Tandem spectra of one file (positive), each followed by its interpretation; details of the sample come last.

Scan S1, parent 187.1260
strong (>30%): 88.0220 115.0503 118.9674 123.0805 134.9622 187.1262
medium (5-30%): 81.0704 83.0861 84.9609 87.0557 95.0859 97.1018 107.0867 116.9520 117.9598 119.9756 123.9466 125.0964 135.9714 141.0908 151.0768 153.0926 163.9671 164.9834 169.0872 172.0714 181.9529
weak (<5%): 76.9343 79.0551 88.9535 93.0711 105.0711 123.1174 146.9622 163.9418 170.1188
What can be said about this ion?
Tentative composition C9H19N2S+. This spectrum alone may not be enough to confirm it. Much of the strong signal is not assigned to this ion. It comes off at 115 s.

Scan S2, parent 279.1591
strong (>30%): 90.9771 149.0232 [C8H5O3+]
medium (5-30%): 124.0881 150.0278 204.0466 216.9522 234.9636
weak (<5%): 107.9682 113.0612 156.0121 189.1137 210.0655 219.0595 220.9373 228.9153 229.9068 245.1383 255.8864
Which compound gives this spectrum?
Tentative composition C16H23O4+. It comes off at 127 s.
Ranked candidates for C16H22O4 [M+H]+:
19% Dibutyl phthalate, CCCCOC(=O)c1ccccc1C(=O)OCCCC
81% none of these

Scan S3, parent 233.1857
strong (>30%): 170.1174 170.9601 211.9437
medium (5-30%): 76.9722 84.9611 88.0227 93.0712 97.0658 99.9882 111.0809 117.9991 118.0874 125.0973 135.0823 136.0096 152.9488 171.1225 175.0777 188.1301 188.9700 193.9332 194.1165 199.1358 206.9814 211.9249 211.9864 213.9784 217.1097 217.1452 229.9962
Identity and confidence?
Tentative composition C11H25N2O3+. Another ion of the same compound would help confirm this. Much of the strong signal is not assigned to this ion. It comes off at 135 s.

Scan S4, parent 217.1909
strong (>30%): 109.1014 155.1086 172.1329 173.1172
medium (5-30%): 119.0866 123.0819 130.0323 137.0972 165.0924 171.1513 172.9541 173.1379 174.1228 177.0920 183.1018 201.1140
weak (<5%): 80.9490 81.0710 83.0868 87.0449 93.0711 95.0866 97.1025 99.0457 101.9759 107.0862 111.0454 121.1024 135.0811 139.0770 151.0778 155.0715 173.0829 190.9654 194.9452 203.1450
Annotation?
Neutral losses: C2H7N to 172.1329. It comes off at 137 s.

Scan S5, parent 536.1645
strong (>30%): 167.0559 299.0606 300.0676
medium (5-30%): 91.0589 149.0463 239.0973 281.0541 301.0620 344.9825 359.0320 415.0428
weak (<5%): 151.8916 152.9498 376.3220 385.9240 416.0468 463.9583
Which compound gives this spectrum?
Likely siloxane background ion. It comes off at 142 s.

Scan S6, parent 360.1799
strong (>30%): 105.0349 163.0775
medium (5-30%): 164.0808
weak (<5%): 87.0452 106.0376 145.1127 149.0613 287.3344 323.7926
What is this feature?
Tentative composition C20H26NO5+. This spectrum alone may not be enough to confirm it. Much of the strong signal is not assigned to this ion. It comes off at 156 s.

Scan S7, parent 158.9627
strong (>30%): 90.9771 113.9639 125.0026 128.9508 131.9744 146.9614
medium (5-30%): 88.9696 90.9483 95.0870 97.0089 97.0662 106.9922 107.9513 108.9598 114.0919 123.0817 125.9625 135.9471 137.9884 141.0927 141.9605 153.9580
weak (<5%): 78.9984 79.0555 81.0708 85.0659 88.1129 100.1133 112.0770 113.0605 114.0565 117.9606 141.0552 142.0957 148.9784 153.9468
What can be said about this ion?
Likely inorganic or metal-containing ion. It comes off at 157 s.

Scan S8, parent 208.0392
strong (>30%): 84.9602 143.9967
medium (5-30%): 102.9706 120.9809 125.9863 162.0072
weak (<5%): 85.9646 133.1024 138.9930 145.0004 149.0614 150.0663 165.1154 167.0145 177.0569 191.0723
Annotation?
Reads as calcium adduct ion (CaC7H10N3O2+). It comes off at 158 s.

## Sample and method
MS platform: Orbitrap (Q-Exactive)
Study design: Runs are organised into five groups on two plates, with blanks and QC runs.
Run type: blank
